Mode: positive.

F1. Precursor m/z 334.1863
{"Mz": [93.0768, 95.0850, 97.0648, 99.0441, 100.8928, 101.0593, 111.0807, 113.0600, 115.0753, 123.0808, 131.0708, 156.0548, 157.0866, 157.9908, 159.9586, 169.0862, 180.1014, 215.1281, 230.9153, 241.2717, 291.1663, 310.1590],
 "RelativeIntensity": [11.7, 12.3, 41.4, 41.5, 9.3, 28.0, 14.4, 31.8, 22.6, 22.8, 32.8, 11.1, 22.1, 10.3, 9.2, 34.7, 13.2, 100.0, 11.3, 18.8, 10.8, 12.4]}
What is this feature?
Tentative composition C15H28NO7+. This spectrum alone may not be enough to confirm it. Estimated probability 0.81. tR 14.6 min.
Peak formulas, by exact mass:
95.0850: C7H11+
97.0648: C6H9O+
99.0441: C5H7O2+
101.0593: C5H9O2+
111.0807: C7H11O+
113.0600: C6H9O2+
115.0753: C6H11O2+
123.0808: C8H11O+
131.0708: C6H11O3+
157.0866: C8H13O3+ loss of C7H15NO4
169.0862: C9H13O3+ loss of C6H15NO4
180.1014: C10H14NO2+ loss of C5H14O5
215.1281: C11H19O4+ loss of C4H9NO3

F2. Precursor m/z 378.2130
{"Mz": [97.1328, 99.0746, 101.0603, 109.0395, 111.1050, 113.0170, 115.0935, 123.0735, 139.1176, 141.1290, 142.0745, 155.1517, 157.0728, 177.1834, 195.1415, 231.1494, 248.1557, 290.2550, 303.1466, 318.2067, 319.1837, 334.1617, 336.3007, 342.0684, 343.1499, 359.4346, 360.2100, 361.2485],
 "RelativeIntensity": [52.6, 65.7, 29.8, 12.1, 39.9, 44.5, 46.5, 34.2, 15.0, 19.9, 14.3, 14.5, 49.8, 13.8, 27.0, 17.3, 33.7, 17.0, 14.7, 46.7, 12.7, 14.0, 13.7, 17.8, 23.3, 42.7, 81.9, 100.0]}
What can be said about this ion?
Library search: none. No formula scored well. By mass alone: 109.0395 C5H5N2O+, 101.0603 C5H9O2+. tR 15.3 min.

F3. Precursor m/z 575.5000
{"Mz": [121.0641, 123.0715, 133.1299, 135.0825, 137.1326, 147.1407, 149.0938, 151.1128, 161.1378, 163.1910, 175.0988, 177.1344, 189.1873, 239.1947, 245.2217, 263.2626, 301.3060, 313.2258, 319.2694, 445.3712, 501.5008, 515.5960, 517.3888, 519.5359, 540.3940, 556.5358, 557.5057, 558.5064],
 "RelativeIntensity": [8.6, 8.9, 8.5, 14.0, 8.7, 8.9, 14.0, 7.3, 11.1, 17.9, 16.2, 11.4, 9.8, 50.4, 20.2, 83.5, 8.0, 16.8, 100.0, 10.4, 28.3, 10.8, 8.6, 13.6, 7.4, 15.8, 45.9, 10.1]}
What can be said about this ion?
Tentative composition C37H67O4+. A better scan would help confirm this. tR 15.2 min.

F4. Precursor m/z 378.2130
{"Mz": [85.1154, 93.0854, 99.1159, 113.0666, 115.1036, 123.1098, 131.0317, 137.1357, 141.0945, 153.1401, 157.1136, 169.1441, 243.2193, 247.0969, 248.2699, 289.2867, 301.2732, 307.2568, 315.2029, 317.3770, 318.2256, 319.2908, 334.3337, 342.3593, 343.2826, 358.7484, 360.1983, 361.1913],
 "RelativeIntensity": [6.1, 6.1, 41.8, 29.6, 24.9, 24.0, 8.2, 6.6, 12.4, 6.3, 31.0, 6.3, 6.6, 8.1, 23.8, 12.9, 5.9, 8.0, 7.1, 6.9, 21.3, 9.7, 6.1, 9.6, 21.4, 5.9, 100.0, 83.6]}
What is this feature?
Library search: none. No formula scored well. By mass alone: 169.1441 C8H17N4+. tR 15.1 min.

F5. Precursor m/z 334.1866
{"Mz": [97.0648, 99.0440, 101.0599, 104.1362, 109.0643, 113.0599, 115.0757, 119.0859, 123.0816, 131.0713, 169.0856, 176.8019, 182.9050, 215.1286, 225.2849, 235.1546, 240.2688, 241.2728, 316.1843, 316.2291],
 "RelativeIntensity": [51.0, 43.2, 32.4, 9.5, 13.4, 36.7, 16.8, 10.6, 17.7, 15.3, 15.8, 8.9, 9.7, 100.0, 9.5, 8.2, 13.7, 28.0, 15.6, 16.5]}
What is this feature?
Tentative composition C15H28NO7+. This spectrum alone may not be enough to confirm it. Estimated probability 0.80. tR 14.7 min.
Peak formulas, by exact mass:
97.0648: C6H9O+
99.0440: C5H7O2+
101.0599: C5H9O2+
109.0643: C7H9O+
113.0599: C6H9O2+
115.0757: C6H11O2+
119.0859: C9H11+
123.0816: C8H11O+
131.0713: C6H11O3+
169.0856: C9H13O3+ loss of C6H15NO4
215.1286: C11H19O4+ loss of C4H9NO3
235.1546: C11H23O5+ loss of C4H5NO2

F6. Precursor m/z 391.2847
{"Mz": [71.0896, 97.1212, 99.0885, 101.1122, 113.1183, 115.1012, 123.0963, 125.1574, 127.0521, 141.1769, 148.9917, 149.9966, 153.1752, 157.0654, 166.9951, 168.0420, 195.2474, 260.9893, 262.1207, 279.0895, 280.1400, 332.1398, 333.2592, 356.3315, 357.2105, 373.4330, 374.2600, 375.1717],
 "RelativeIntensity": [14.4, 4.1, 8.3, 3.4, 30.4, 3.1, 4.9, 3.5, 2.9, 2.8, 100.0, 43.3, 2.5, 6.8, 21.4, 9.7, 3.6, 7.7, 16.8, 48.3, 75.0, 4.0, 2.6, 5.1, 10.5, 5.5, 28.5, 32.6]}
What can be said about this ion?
Tentative composition C24H39O4+. A better scan would help confirm this. Much of the strong signal is not assigned to this ion. tR 14.8 min.

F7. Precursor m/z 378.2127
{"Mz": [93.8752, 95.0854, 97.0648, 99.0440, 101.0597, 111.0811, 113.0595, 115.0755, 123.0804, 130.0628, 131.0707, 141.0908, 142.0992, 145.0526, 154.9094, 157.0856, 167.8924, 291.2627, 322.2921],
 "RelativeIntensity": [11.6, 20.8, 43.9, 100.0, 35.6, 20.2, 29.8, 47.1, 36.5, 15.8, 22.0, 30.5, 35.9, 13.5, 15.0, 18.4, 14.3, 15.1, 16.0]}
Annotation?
Tentative composition C17H32NO8+. This spectrum alone may not be enough to confirm it. Estimated probability 0.63. tR 14.8 min.
Peak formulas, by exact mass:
95.0854: C7H11+
97.0648: C6H9O+
99.0440: C5H7O2+
101.0597: C5H9O2+
111.0811: C7H11O+
113.0595: C6H9O2+
115.0755: C6H11O2+
123.0804: C8H11O+
131.0707: C6H11O3+
141.0908: C8H13O2+
157.0856: C8H13O3+

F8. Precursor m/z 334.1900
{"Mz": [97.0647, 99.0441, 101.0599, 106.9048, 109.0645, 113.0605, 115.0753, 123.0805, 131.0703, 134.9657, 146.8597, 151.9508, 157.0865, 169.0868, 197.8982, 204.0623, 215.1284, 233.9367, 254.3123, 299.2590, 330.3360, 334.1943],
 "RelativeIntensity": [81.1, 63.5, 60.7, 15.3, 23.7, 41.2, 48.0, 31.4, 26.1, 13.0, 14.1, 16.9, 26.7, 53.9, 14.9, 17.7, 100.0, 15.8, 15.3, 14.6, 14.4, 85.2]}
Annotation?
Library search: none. No formula scored well. By mass alone: 169.0868 C9H13O3+, 157.0865 C8H13O3+, 123.0805 C8H11O+, 113.0605 C6H9O2+, 101.0599 C5H9O2+, 99.0441 C5H7O2+. tR 15.1 min.

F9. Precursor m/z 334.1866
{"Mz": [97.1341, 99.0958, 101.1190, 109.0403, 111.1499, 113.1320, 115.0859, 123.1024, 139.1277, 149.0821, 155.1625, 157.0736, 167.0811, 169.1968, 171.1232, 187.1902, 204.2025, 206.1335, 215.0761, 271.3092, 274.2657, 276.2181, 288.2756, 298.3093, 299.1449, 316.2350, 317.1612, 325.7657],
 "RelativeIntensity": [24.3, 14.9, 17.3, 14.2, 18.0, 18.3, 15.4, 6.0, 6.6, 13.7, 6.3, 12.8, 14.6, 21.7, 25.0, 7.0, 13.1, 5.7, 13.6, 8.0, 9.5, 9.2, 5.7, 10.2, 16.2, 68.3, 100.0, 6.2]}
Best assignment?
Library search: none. No formula scored well. Neutral losses: NH3 to 317.1612. By mass alone: 115.0859 C5H11N2O+, 113.1320 C8H17+, 109.0403 C5H5N2O+. tR 14.8 min.

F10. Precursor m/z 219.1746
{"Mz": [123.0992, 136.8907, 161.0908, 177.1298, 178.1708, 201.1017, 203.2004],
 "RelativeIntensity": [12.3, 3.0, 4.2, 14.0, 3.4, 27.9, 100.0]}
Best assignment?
Tentative composition C15H23O+. A better scan would help confirm this. Much of the strong signal is not assigned to this ion. tR 14.6 min.

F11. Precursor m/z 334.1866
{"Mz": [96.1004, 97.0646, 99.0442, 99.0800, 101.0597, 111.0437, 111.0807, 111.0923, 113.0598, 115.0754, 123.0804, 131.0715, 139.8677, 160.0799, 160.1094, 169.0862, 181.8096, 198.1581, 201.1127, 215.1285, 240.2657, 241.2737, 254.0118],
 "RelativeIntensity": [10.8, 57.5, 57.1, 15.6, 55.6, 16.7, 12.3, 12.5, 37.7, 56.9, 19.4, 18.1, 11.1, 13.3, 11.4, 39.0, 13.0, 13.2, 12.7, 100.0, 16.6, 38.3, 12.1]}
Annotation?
Tentative composition C15H28NO7+. This spectrum alone may not be enough to confirm it. Estimated probability 0.77. tR 15.0 min.
Peak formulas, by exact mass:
97.0646: C6H9O+
99.0442: C5H7O2+
99.0800: C6H11O+
101.0597: C5H9O2+
111.0437: C6H7O2+
111.0807: C7H11O+
113.0598: C6H9O2+
115.0754: C6H11O2+
123.0804: C8H11O+
169.0862: C9H13O3+ loss of C6H15NO4
201.1127: C10H17O4+ loss of C5H11NO3
215.1285: C11H19O4+ loss of C4H9NO3

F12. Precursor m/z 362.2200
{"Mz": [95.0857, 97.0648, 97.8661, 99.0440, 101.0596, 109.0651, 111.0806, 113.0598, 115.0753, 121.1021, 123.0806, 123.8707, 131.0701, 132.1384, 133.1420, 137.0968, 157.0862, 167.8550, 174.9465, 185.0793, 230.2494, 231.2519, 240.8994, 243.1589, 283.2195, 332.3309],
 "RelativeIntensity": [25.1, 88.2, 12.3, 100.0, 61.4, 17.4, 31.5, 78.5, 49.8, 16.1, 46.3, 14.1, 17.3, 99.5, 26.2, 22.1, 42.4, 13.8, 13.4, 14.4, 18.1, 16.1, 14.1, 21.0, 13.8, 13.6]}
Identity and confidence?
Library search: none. No formula scored well. By mass alone: 157.0862 C8H13O3+, 137.0968 C9H13O+, 132.1384 C7H18NO+, 123.0806 C8H11O+, 121.1021 C9H13+, 113.0598 C6H9O2+, 111.0806 C7H11O+, 109.0651 C7H9O+, 95.0857 C7H11+. tR 15.2 min.

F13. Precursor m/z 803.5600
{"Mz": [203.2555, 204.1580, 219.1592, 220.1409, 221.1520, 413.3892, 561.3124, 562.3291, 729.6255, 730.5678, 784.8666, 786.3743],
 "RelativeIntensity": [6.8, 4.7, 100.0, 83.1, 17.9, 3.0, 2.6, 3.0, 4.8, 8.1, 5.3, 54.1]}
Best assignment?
Tentative composition C48H73N4O6+. The selected precursor is its M+2 isotope peak. tR 14.6 min.

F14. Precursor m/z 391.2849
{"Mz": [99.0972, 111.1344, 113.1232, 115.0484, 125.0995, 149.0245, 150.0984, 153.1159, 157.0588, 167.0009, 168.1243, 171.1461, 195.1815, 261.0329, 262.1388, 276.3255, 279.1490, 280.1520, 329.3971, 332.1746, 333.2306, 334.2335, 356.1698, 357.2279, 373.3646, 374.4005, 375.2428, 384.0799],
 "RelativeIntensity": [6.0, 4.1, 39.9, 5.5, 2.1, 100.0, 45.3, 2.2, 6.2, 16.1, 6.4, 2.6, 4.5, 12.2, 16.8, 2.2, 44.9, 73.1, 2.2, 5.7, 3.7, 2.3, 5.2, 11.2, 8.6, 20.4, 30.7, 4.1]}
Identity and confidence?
Tentative composition C24H39O4+. Much of the strong signal is not assigned to this ion. tR 15.0 min.

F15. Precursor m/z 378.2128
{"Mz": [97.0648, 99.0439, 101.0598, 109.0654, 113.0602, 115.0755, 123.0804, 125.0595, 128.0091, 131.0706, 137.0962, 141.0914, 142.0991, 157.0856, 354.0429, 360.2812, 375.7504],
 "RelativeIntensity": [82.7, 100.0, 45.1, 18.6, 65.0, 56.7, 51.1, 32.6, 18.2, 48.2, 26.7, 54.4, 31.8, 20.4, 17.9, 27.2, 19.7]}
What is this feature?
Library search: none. Ranked ion formulas (unconfirmed): C17H32NO8+ (score 0.84, explains 83%). If right, neutral C17H28O8, [M+NH4]+. If C17H32NO8+: assigned ions: 157.0856 C8H13O3+, 141.0914 C8H13O2+, 137.0962 C9H13O+, 131.0706 C6H11O3+, 125.0595 C7H9O2+, 123.0804 C8H11O+, 115.0755 C6H11O2+, 113.0602 C6H9O2+, 109.0654 C7H9O+, 101.0598 C5H9O2+, 99.0439 C5H7O2+, 97.0648 C6H9O+. tR 14.7 min.

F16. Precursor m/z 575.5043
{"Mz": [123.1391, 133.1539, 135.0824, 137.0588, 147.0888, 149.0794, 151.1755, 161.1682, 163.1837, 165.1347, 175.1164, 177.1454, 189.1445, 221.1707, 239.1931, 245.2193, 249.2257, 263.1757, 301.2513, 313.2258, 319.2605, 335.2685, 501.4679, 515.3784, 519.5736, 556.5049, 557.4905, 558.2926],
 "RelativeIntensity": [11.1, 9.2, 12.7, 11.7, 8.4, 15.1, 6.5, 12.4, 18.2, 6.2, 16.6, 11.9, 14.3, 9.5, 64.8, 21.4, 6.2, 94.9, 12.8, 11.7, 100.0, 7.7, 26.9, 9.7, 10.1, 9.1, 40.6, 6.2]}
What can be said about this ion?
Tentative composition C37H67O4+. A better scan would help confirm this. tR 15.4 min.

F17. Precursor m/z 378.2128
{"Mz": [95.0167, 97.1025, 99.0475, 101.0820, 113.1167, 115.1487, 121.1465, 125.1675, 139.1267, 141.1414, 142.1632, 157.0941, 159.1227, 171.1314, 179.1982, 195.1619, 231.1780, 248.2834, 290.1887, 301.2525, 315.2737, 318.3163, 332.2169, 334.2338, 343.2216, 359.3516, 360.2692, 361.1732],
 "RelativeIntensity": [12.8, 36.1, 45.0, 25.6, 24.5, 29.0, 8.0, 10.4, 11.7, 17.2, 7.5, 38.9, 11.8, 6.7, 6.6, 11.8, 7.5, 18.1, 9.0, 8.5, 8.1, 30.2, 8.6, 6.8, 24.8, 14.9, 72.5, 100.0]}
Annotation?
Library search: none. No formula scored well. By mass alone: 115.1487 C8H19+, 101.0820 C3H9N4+. tR 14.7 min.

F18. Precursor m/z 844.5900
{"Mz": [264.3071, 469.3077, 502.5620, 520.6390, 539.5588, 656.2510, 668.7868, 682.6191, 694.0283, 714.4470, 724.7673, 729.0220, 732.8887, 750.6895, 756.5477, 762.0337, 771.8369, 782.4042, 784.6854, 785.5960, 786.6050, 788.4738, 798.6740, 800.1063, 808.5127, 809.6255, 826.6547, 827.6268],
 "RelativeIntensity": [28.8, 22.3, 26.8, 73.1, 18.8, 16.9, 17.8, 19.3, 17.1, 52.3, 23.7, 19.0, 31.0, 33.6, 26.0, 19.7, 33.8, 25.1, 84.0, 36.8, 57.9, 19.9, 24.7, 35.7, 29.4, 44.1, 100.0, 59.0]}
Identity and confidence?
Tentative composition C49H83NO8P+. A better scan would help confirm this. Much of the strong signal is not assigned to this ion. tR 14.6 min.

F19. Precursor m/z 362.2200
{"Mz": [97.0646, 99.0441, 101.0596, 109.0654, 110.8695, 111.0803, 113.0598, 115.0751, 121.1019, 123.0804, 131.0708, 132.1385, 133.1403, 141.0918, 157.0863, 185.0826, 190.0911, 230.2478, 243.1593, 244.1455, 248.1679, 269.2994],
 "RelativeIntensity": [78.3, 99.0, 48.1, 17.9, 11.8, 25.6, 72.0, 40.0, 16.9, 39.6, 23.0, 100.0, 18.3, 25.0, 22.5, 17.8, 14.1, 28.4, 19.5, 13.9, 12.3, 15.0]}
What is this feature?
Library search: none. No formula scored well. By mass alone: 157.0863 C8H13O3+, 141.0918 C8H13O2+, 132.1385 C7H18NO+, 131.0708 C6H11O3+, 121.1019 C9H13+, 113.0598 C6H9O2+, 109.0654 C7H9O+. tR 14.9 min.

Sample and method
Source: Homo sapiens
Mass spectrometer: LTQ Velos ETD
Sample: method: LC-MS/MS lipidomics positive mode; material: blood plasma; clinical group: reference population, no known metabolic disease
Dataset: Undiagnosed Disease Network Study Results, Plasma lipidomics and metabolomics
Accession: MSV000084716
